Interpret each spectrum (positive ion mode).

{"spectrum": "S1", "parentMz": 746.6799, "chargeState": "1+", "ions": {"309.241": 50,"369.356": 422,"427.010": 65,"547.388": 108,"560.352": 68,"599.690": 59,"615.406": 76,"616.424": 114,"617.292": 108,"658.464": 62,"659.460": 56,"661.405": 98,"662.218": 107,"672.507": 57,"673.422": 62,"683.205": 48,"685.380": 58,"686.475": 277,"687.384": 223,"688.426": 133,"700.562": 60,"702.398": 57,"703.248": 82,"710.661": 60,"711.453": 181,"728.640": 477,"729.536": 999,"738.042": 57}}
Tentative composition C51H88NO2+. It comes off at 1787 s.

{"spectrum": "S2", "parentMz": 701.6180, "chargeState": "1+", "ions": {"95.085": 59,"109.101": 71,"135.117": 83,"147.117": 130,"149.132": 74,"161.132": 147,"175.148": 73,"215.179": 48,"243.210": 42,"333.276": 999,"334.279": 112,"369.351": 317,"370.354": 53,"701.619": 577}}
Tentatively the lipid CE 20:1 (C47H82O2, [M+Na]+). Confidence 0.57. It comes off at 1822 s.
Peak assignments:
  m/z 701.619 C47H82NaO2+ precursor
  m/z 369.351 C27H45+
  m/z 333.276 C20H38NaO2+
  m/z 243.210 C18H27+
  m/z 215.179 C16H23+
  m/z 175.148 C13H19+
  m/z 161.132 C12H17+
  m/z 149.132 C11H17+
  m/z 147.117 C11H15+
  m/z 135.117 C10H15+
  m/z 109.101 C8H13+
  m/z 95.085 C7H11+

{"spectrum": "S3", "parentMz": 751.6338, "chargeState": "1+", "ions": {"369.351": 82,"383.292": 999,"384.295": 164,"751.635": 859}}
Tentative composition C51H84NaO2+. Confidence 0.64. It comes off at 1774 s.
Peak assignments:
  m/z 751.635 C51H84NaO2+ precursor
  m/z 383.292 C24H40NaO2+
  m/z 369.351 C27H45+

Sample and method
Organism or sample type: Homo sapiens
Mass spectrometer: LTQ Velos ETD
Study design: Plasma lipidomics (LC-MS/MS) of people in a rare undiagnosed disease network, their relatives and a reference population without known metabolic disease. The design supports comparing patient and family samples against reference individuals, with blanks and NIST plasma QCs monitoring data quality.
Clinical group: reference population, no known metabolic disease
Method: LC-MS/MS lipidomics positive mode
Material: blood plasma
Study: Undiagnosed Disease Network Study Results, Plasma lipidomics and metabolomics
